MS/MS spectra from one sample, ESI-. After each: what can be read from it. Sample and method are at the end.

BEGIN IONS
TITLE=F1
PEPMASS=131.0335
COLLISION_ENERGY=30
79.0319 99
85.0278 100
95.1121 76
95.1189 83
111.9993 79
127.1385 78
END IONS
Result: Composition C5H7O4-; not identified further. Possibly formed in the source. Much of the strong signal is not assigned to this ion. Observed at 545 s.

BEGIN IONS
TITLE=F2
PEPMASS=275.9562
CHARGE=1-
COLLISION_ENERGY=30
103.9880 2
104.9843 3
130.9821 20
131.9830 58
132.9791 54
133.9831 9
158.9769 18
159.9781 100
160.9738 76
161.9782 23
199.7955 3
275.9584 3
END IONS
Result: Likely inorganic or metal-containing ion. Confidence 0.80. Observed at 607 s.

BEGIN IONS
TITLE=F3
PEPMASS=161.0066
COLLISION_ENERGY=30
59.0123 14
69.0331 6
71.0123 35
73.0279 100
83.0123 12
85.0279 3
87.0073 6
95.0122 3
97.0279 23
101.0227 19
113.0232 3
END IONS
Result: Fragments with one fitting formula: 101.0227 C4H5O3-, 87.0073 C3H3O3-, 83.0123 C4H3O2-, 73.0279 C3H5O2-, 71.0123 C3H3O2-, 59.0123 C2H3O2-. The spectrum may be mixed. Observed at 545 s.

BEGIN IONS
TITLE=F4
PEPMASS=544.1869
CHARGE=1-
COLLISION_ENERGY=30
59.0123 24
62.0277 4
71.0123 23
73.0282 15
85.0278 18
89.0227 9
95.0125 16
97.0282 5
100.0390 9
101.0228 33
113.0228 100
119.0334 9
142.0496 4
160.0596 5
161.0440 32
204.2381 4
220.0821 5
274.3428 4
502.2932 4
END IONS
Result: [M-H]- of C20H35NO16; a weak lead is Glycan Lacto-N-triaose, CC(=O)NC1C(OC2C(O)C(CO)OC(OC3C(CO)OC(O)C(O)C3O)C2O)OC(CO)C(O)C1O or something close to it. Class: Organooxygen compounds. Confidence 0.68. Observed at 573 s.
Peak assignments: 59.0123 C2H3O2-; 71.0123 C3H3O2-; 73.0282 C3H5O2-; 85.0278 C4H5O2-; 89.0227 C3H5O3-; 95.0125 C5H3O2-; 97.0282 C5H5O2-; 100.0390 C4H6NO2-; 101.0228 C4H5O3-; 113.0228 C5H5O3-; 119.0334 C4H7O4-; 160.0596 C6H10NO4-; 161.0440 C6H9O5-

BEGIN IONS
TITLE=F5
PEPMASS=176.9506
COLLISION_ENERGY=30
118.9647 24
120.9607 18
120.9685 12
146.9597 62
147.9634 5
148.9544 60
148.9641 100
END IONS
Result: Likely inorganic or metal-containing ion. Confidence 0.80. The spectrum may be mixed. Observed at 625 s.

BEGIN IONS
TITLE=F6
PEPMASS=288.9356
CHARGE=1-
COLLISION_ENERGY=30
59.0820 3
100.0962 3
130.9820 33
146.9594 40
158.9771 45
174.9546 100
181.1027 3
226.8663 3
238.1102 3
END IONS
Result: Likely inorganic or metal-containing ion. Confidence 0.80. Observed at 624 s.

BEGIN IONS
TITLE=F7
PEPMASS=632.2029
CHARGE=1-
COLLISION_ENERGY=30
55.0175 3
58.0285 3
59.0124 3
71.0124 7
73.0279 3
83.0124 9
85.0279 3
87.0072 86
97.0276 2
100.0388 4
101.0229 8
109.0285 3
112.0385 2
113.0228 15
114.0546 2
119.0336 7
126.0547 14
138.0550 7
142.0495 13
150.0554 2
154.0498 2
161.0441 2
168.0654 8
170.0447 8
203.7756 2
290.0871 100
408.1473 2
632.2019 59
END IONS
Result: Composition C23H38NO19-; not identified further. Class: Organooxygen compounds. Confidence 1.00. Observed at 588 s.
Peak assignments: 71.0124 C3H3O2-; 83.0124 C4H3O2-; 87.0072 C3H3O3-; 101.0229 C4H5O3-; 113.0228 C5H5O3-; 119.0336 C4H7O4-; 126.0547 C6H8NO2-; 138.0550 C7H8NO2-; 142.0495 C6H8NO3-; 168.0654 C8H10NO3-; 170.0447 C7H8NO4-; 632.2019 C23H38NO19- (precursor)

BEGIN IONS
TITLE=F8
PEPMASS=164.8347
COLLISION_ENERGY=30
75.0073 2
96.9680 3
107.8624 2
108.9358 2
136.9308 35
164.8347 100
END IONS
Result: Likely inorganic or metal-containing ion. Confidence 0.80. Observed at 674 s.

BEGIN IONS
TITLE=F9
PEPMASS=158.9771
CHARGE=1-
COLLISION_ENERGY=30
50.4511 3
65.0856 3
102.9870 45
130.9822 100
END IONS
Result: Reads as magnesium adduct ion (MgC3H3O6-). This scan alone may not settle the call. Confidence 0.84. Observed at 632 s.

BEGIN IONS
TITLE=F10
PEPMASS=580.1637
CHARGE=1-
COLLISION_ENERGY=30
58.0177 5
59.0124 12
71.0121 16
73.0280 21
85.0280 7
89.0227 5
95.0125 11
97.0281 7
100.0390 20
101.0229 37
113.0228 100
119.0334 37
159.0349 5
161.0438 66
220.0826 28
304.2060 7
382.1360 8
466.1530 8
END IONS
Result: Likely Glycan Lacto-N-triaose, CC(=O)NC1C(OC2C(O)C(CO)OC(OC3C(CO)OC(O)C(O)C3O)C2O)OC(CO)C(O)C1O or a close isomer (C20H35NO16, [M+Cl]-). Confidence 0.73. Observed at 572 s.
Ranked candidates for C20H35NO16 [M+Cl]-: alpha-Man-(1->3)-Man-(1->4)-GlcNAc, CC(=O)NC1C(O)OC(CO)C(OC2OC(CO)C(O)C(OC3OC(CO)C(O)C(O)C3O)C2O)C1O 0.13; Glycan Lacto-N-triaose, CC(=O)NC1C(OC2C(O)C(CO)OC(OC3C(CO)OC(O)C(O)C3O)C2O)OC(CO)C(O)C1O 0.09; alpha-Gal-(1->3)-Gal-(1->4)-Glc-NHAc, CC(=O)NC1OC(CO)C(OC2OC(CO)C(O)C(OC3OC(CO)C(O)C(O)C3O)C2O)C(O)C1O 0.06; alpha-GalpNAc-(1->3)-Galp-(1->3)-Glcp, CC(=O)NC1C(OC2C(O)C(CO)OC(OC3C(O)C(O)OC(CO)C3O)C2O)OC(CO)C(O)C1O 0.06; beta-GlcpNAc-(1->4)-Galp-(1->3)-Galp, CC(=O)NC1C(OC2C(CO)OC(OC3C(O)C(O)OC(CO)C3O)C(O)C2O)OC(CO)C(O)C1O 0.05; not listed 0.61
Peak assignments: 59.0124 C2H3O2-; 71.0121 C3H3O2-; 73.0280 C3H5O2-; 85.0280 C4H5O2-; 89.0227 C3H5O3-; 95.0125 C5H3O2-; 97.0281 C5H5O2-; 100.0390 C4H6NO2-; 101.0229 C4H5O3-; 113.0228 C5H5O3-; 119.0334 C4H7O4-; 161.0438 C6H9O5-; 466.1530 C18H28NO13-

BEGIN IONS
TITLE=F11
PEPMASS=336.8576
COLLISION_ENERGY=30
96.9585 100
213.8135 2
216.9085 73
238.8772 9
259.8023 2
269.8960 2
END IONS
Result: Likely inorganic or metal-containing ion. Confidence 0.80. Observed at 604 s.

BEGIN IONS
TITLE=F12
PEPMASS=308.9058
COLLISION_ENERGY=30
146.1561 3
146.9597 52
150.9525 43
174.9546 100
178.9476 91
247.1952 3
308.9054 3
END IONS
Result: Likely inorganic or metal-containing ion. Confidence 0.80. Observed at 626 s.

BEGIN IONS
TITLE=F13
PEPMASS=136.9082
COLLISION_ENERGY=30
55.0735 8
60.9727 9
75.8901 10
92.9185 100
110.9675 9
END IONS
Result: Likely inorganic or metal-containing ion. Confidence 0.65. Observed at 641 s.

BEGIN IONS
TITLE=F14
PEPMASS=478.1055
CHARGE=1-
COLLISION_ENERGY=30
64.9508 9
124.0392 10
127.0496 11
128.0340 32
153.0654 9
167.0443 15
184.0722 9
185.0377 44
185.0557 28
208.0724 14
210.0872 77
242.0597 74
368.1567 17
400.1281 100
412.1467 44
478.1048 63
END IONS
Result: Fragments with one fitting formula: 128.0340 C5H6NO3-, 127.0496 C5H7N2O2-. Observed at 558 s.

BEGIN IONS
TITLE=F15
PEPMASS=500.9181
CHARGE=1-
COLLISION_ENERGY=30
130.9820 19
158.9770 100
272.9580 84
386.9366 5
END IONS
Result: Likely inorganic or metal-containing ion. Confidence 0.80. Observed at 607 s.

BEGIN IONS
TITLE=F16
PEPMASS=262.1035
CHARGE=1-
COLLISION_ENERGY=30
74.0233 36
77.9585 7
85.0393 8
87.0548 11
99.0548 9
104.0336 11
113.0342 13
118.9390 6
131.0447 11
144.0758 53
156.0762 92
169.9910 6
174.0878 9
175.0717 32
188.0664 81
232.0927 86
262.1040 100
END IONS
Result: Losses from the precursor: CH2O to 232.0927. Fragments with one fitting formula: 144.0758 C5H10N3O2-, 113.0342 C4H5N2O2-, 104.0336 C3H6NO3-, 99.0548 C4H7N2O-, 87.0548 C3H7N2O-, 85.0393 C3H5N2O-, 74.0233 C2H4NO2-. Possible markers: 74.0233 (glycinate). Observed at 568 s.

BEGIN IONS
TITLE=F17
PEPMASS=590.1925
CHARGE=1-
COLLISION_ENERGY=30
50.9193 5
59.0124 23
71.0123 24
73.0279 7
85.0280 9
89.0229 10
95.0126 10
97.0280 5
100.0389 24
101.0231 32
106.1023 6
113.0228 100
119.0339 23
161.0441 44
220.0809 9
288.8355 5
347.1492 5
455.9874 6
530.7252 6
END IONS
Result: Tentative composition C21H36NO18-. Confidence 0.71. Observed at 573 s.
Peak assignments: 59.0124 C2H3O2-; 71.0123 C3H3O2-; 73.0279 C3H5O2-; 85.0280 C4H5O2-; 89.0229 C3H5O3-; 95.0126 C5H3O2-; 97.0280 C5H5O2-; 100.0389 C4H6NO2-; 101.0231 C4H5O3-; 113.0228 C5H5O3-; 119.0339 C4H7O4-; 161.0441 C6H9O5-; 220.0809 C8H14NO6-

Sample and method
Organism: Homo sapiens
Mass spectrometer: Thermo Q Exactive Plus Orbitrap
Study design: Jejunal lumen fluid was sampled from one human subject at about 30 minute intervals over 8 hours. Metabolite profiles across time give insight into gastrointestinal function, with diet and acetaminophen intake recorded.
Run details: time: time point 18; method: HILIC, negative mode; material: jejunum lumen supernatant; factor: Time point 18
Data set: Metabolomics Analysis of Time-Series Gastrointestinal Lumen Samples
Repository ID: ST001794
